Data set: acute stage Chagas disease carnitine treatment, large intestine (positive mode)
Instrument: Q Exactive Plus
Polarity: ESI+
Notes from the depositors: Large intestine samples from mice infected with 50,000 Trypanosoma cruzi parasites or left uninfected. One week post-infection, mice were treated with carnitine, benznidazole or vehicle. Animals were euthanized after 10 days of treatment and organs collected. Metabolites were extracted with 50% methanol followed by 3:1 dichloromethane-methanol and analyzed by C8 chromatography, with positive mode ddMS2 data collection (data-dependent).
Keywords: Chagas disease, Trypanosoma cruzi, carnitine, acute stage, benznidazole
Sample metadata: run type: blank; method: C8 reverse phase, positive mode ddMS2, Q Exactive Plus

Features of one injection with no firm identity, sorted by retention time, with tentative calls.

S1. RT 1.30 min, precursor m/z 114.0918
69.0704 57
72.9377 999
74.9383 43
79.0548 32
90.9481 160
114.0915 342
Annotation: Tentative composition C6H12NO+. Some main peaks are unassigned, so the spectrum may be mixed.

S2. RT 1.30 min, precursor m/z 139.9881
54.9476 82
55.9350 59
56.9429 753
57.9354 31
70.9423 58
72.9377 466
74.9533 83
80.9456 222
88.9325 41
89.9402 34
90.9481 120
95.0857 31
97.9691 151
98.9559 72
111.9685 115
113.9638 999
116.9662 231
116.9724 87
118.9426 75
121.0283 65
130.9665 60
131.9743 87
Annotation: Reads as inorganic or metal-containing ion. Estimated probability 0.80.

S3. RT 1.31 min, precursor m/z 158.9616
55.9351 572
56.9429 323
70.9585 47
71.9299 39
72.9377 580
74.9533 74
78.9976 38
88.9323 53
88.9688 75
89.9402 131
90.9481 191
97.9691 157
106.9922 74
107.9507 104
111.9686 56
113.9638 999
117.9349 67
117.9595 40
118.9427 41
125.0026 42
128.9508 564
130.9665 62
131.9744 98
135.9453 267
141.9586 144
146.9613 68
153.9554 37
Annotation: Reads as inorganic or metal-containing ion. Estimated probability 0.80.

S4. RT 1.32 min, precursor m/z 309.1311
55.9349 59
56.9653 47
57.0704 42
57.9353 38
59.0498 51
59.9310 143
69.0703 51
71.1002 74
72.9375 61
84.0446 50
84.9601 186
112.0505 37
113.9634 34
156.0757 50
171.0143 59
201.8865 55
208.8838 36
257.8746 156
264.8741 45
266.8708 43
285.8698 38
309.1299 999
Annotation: Tentative composition C14H22NaO6+. Another ion of the same compound would help confirm this.

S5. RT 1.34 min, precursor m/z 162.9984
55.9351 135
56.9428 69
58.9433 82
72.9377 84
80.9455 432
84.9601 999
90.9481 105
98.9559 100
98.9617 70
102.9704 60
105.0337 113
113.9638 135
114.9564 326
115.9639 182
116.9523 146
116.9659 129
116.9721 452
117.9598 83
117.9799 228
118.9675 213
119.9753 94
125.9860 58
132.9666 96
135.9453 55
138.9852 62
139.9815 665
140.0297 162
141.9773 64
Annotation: Reads as inorganic or metal-containing ion. Estimated probability 0.80.

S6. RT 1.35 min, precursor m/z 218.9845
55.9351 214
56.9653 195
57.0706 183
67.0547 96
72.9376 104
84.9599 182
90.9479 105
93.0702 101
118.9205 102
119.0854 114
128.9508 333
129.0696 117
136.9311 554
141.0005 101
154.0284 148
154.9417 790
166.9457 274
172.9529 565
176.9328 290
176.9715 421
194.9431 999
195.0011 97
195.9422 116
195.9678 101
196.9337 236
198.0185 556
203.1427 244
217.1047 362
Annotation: Reads as inorganic or metal-containing ion. Estimated probability 0.80.

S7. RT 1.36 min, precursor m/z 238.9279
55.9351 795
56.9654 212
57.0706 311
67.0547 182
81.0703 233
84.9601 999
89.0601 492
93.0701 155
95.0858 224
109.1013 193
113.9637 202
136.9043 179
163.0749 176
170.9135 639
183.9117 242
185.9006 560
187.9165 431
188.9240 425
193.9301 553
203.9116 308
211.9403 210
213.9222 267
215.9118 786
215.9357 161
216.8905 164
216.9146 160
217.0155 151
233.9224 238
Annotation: Reads as inorganic or metal-containing ion. Estimated probability 0.80.

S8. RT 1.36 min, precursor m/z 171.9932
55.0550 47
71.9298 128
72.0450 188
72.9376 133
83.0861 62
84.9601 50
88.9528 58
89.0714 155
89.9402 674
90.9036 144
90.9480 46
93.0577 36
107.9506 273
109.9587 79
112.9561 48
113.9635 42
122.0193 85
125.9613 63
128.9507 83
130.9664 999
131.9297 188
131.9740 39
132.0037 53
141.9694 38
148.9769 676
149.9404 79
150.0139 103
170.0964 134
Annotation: Reads as inorganic or metal-containing ion. Estimated probability 0.80.
